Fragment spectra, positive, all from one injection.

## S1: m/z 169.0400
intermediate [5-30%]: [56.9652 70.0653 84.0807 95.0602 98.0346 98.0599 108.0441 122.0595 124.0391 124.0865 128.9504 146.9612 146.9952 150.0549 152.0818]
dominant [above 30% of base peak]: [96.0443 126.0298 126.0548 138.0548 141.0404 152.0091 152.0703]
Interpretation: By mass alone: 95.0602 C5H7N2+. No formula scored well. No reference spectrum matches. Elutes at 0.3 min.

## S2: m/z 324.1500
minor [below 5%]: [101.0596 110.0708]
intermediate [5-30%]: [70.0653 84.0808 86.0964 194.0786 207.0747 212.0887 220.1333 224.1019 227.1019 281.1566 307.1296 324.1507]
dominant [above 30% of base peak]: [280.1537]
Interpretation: By mass alone: 86.0964 C5H12N+, 84.0808 C5H10N+, 70.0653 C4H8N+. No formula scored well. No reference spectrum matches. Elutes at 0.5 min.

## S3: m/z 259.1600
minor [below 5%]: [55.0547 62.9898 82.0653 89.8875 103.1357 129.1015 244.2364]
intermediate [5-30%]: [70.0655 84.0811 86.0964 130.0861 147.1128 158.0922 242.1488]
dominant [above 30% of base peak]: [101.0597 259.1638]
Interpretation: By mass alone: 86.0964 C5H12N+, 84.0811 C5H10N+, 82.0653 C5H8N+, 70.0655 C4H8N+, 55.0547 C4H7+. No formula scored well. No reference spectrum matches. Elutes at 0.6 min.

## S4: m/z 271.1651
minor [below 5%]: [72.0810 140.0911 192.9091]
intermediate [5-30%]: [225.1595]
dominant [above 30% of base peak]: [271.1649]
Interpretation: Tentative composition C13H23N2O4+. (p = 0.64). Elutes at 2.3 min.
Peaks: 72.0810 = C4H10N+; 225.1595 = C12H21N2O2+; 271.1649 = C13H23N2O4+ (precursor)

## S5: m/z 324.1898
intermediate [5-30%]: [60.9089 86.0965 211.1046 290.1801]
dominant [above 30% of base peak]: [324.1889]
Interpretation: Ion C14H27N3NaO4+, likely [M+Na]+ of C14H27N3O4; structure open. A better scan would help confirm this. (p = 0.79). Elutes at 2.3 min.
Peaks: 86.0965 = C5H12N+; 211.1046 = C8H16N2NaO3+; 324.1889 = C14H27N3NaO4+ (precursor)

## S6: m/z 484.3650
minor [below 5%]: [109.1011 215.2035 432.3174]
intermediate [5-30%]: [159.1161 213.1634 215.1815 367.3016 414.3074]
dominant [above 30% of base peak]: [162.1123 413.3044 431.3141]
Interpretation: By mass alone: 162.1123 C7H16NO3+, 159.1161 C12H15+. No formula scored well. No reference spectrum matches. Elutes at 5.2 min.

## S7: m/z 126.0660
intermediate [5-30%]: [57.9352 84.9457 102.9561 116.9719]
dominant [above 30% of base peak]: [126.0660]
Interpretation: Tentative composition C5H8N3O+. Elutes at 9.9 min.

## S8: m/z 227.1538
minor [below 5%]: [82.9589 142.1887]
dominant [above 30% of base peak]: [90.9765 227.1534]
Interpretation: Tentative composition C15H19N2+. Elutes at 11.7 min.

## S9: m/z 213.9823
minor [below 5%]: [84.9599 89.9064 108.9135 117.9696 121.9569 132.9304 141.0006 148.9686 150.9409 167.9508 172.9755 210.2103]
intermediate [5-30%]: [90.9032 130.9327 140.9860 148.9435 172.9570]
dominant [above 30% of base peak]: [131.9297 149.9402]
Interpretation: Likely inorganic or metal-containing ion. (p = 0.80). Elutes at 11.9 min.

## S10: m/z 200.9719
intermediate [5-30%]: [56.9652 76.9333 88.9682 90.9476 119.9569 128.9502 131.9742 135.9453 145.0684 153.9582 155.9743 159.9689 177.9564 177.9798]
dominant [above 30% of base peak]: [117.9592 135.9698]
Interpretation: Likely inorganic or metal-containing ion. (p = 0.80). Elutes at 12.0 min.

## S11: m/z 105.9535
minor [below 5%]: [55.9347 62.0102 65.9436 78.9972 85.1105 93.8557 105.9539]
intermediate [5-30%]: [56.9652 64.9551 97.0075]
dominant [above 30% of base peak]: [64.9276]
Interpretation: Likely inorganic or metal-containing ion. A better scan would help confirm this. (p = 0.78). Elutes at 12.0 min.

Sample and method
Sample origin: Rattus
Acquired on: Q Exactive
Preparation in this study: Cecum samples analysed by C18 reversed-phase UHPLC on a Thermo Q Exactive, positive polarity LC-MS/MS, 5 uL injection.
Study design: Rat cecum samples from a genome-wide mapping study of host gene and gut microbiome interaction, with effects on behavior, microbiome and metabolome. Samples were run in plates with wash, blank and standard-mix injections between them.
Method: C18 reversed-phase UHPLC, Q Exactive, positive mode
Material: cecum
Project: SEED - Rat Cecum
